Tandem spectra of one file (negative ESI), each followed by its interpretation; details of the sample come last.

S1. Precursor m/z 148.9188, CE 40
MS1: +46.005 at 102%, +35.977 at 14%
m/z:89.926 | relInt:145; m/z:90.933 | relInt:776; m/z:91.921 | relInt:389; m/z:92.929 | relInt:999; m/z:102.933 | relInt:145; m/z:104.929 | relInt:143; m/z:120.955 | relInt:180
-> Likely inorganic or metal-containing ion. Estimated probability 0.80. Retention 11.5 min.

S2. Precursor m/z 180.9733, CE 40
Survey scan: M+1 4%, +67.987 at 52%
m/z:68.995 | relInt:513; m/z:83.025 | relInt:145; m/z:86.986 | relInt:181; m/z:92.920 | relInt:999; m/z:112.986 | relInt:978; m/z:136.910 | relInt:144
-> Likely inorganic or metal-containing ion. Estimated probability 0.80. Retention 11.5 min.

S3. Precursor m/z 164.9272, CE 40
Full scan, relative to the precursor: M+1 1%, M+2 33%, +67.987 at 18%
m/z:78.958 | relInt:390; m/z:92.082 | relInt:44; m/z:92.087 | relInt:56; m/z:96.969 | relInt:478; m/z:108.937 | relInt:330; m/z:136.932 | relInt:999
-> Likely inorganic or metal-containing ion. Estimated probability 0.80. Retention 11.3 min.

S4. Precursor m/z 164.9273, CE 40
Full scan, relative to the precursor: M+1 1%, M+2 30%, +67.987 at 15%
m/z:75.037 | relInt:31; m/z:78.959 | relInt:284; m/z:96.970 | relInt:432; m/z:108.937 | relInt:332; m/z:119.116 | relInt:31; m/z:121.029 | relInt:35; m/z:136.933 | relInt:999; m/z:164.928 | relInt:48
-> Likely inorganic or metal-containing ion. Estimated probability 0.80. Retention 11.5 min.

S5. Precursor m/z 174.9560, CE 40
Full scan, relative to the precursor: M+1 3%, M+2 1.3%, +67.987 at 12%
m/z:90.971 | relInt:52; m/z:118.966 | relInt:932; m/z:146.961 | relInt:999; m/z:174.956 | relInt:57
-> Probably not a sample metabolite as such: calcium adduct ion, CaC3H3O6-. Estimated probability 0.89. Retention 11.2 min.

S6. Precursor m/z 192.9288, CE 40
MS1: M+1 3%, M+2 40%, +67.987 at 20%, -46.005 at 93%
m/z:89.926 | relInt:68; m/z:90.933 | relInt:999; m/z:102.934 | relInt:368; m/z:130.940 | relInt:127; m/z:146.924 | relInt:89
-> Likely inorganic or metal-containing ion. Estimated probability 0.80. Retention 11.5 min.

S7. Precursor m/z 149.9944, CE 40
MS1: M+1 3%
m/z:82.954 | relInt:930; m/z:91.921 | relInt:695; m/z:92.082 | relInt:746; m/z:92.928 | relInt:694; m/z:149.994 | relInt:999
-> Likely inorganic or metal-containing ion. Estimated probability 0.65. Retention 11.5 min.

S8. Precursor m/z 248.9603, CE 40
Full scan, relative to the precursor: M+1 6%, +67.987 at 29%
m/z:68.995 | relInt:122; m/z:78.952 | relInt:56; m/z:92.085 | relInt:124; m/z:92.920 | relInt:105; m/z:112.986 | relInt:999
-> Likely inorganic or metal-containing ion. Estimated probability 0.80. Retention 11.2 min.

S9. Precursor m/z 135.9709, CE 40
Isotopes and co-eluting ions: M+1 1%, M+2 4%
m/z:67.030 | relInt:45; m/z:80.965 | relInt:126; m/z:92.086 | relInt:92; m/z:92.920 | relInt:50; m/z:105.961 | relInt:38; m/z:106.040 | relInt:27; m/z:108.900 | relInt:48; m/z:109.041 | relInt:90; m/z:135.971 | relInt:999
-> Likely formula C2H3NO4S ([M-H]-, ion C2H2NO4S-). Retention 11.3 min.

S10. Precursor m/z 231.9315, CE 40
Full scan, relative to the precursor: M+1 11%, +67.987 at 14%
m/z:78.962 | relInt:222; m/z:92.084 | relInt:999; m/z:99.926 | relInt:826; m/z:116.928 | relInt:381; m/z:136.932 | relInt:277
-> Likely inorganic or metal-containing ion. Estimated probability 0.65. Retention 11.3 min.

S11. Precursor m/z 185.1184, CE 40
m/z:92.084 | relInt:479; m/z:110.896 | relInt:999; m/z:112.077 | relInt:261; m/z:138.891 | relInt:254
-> Ion formula probably C10H17O3-. Much of the strong signal is not assigned to this ion. The spectrum may be mixed. Retention 11.5 min.

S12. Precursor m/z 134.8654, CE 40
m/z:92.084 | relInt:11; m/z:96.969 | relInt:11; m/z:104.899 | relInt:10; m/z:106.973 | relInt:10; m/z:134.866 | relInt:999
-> Likely inorganic or metal-containing ion. Estimated probability 0.65. Retention 11.3 min.

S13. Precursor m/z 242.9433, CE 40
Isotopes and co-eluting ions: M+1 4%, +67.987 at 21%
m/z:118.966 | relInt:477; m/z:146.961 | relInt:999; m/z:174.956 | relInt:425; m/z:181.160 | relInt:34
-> Likely inorganic or metal-containing ion. This scan alone may not settle the call. Estimated probability 0.78. Retention 11.4 min.

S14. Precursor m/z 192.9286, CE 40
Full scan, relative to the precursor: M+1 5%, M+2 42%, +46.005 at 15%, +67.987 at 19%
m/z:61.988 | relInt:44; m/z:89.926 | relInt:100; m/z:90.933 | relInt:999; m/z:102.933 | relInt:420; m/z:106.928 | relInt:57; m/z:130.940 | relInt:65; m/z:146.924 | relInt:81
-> Likely inorganic or metal-containing ion. Estimated probability 0.80. Retention 11.3 min.

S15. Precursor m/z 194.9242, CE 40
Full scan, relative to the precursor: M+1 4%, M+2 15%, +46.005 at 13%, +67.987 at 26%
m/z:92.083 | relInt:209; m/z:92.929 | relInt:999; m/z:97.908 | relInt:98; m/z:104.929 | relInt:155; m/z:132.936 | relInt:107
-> Likely inorganic or metal-containing ion. Estimated probability 0.80. Retention 11.4 min.

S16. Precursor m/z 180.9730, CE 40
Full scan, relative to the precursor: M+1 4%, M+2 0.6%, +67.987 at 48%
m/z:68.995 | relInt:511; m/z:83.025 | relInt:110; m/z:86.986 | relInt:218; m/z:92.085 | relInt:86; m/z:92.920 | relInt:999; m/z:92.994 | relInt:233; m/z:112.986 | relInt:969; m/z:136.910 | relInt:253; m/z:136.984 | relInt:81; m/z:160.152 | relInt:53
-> Ion formula C3HF3NaO4-; adduct and structure open. Another ion of the same compound would help confirm this. Estimated probability 0.92. Retention 11.3 min.
Peaks:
- 136.984 = C2HF3NaO2- (CO2 lost)
- 112.986 = C2F3O2- (CHNaO2 lost)
- 86.986 = CHFNaO2- (C2F2O2 lost)
- 68.995 = CF3-

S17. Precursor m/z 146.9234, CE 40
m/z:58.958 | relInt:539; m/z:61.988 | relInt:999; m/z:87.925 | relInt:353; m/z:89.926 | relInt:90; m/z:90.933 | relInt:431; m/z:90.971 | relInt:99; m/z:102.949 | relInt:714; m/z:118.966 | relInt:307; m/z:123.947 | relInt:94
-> Likely inorganic or metal-containing ion. Estimated probability 0.80. The spectrum may be mixed. Retention 11.3 min.

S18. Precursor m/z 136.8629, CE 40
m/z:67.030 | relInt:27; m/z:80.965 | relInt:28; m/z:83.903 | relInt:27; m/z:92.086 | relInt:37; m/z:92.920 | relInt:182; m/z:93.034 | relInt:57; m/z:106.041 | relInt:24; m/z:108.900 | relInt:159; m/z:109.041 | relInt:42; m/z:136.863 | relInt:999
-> Likely inorganic or metal-containing ion. Estimated probability 0.80. Retention 11.4 min.

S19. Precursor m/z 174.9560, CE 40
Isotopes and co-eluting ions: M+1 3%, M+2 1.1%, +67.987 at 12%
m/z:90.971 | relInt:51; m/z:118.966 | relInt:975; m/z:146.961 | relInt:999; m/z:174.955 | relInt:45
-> Probably not a sample metabolite as such: calcium adduct ion, CaC3H3O6-. Estimated probability 0.89. Retention 11.6 min.

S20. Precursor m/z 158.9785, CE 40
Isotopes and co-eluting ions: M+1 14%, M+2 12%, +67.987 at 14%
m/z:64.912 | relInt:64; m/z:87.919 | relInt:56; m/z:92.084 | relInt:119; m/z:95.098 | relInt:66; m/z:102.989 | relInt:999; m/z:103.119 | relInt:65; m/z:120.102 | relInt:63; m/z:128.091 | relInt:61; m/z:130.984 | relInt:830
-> Probably not a sample metabolite as such: magnesium adduct ion, MgC3H3O6-. This scan alone may not settle the call. Estimated probability 0.84. Retention 11.2 min.

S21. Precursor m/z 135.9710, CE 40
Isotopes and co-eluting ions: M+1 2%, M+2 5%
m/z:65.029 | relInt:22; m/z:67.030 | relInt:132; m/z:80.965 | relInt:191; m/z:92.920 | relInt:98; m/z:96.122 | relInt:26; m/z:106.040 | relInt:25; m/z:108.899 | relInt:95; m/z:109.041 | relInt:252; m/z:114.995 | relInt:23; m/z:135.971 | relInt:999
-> Likely formula C2H3NO4S ([M-H]-, ion C2H2NO4S-). Retention 11.5 min.

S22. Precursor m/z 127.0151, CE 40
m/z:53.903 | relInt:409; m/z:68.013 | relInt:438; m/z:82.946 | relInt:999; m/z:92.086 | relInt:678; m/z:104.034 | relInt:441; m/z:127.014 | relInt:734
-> Ion formula probably C4H3N2O3-. This scan alone may not settle the call. Retention 11.5 min.

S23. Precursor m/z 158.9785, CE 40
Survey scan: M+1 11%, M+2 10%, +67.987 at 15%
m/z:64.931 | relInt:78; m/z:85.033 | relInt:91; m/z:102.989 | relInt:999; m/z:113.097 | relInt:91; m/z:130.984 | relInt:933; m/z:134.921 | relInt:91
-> Probably not a sample metabolite as such: magnesium adduct ion, MgC3H3O6-. Estimated probability 0.54. Retention 11.4 min.

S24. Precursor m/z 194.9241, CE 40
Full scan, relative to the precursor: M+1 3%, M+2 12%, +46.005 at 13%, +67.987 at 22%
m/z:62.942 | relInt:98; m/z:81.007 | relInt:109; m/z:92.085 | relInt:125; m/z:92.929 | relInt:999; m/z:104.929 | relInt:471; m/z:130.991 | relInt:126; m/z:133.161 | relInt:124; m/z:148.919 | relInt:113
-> Likely inorganic or metal-containing ion. Estimated probability 0.80. Retention 11.5 min.

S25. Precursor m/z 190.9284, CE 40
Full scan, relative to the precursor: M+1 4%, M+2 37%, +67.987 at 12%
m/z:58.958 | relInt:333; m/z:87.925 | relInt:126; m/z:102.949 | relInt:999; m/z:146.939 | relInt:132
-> Likely inorganic or metal-containing ion. Estimated probability 0.80. Retention 11.2 min.

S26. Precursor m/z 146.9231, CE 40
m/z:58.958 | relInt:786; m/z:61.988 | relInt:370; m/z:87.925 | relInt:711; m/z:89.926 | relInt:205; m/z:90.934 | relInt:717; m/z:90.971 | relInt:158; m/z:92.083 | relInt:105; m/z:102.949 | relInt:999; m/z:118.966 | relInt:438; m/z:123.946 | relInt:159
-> Likely inorganic or metal-containing ion. Estimated probability 0.80. The spectrum may be mixed. Retention 11.4 min.

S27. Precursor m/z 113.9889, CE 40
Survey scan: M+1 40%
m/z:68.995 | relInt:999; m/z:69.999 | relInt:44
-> [M-H]- of C2HF3O2, probably Trifluoroacetic acid, O=C(O)C(F)(F)F. The selected precursor is its M+1 isotope peak. Estimated probability 0.77. Retention 11.2 min.

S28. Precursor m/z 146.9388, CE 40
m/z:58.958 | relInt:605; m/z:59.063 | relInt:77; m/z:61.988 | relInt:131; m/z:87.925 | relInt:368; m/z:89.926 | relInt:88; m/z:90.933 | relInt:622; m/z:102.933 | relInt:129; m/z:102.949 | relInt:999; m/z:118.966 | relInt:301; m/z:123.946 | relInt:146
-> Likely inorganic or metal-containing ion. Estimated probability 0.80. The spectrum may be mixed. Retention 11.4 min.

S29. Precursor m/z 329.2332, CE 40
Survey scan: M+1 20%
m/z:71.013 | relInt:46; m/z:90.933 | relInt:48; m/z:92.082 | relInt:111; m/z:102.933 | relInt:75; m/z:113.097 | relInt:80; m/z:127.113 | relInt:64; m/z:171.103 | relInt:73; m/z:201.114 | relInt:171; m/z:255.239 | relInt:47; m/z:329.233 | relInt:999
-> A weak lead: FA 18:1;O3, C18H34O5, [M-H]-. Estimated probability 0.51. Retention 11.3 min.
Peaks:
- 329.233 = C18H33O5- (precursor)
- 201.114 = C10H17O4-
- 171.103 = C9H15O3-
- 127.113 = C8H15O-
- 113.097 = C7H13O-
- 71.013 = C3H3O2-

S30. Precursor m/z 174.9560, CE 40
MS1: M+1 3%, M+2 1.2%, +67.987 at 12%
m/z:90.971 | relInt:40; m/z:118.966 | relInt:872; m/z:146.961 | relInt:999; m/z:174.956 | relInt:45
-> Probably not a sample metabolite as such: calcium adduct ion, CaC3H3O6-. Estimated probability 0.89. Retention 11.4 min.

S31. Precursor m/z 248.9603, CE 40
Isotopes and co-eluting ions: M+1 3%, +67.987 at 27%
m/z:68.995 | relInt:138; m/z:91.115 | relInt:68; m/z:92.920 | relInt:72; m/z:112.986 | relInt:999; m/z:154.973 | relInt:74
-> Likely inorganic or metal-containing ion. Estimated probability 0.80. Retention 11.4 min.

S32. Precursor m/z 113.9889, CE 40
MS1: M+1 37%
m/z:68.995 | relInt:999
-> [M-H]- of C2HF3O2, probably Trifluoroacetic acid, O=C(O)C(F)(F)F. Class: Carboxylic acids and derivatives. The selected precursor is its M+1 isotope peak. Estimated probability 0.77. Retention 11.4 min.

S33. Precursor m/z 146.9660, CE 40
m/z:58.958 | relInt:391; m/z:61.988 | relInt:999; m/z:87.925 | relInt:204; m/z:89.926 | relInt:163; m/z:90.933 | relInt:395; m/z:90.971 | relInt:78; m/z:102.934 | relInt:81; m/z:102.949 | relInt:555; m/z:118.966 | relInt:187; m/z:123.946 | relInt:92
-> Likely inorganic or metal-containing ion. Estimated probability 0.80. The spectrum may be mixed. Retention 11.5 min.

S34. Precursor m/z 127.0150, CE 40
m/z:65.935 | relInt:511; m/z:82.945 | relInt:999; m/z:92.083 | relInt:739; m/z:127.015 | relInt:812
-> Ion formula probably C4H3N2O3-. The spectrum may be mixed. Retention 11.3 min.

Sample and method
Sample origin: Canis lupus familiaris
MS platform: Thermo Q Exactive Orbitrap
Study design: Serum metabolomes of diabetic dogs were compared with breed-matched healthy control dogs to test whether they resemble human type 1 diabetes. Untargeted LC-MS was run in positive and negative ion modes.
Material: serum
Sample metadata: chromatography: Reversed phase; ACE Excel 2 C18-PFP (100 x 2.1mm, 2um)
Title: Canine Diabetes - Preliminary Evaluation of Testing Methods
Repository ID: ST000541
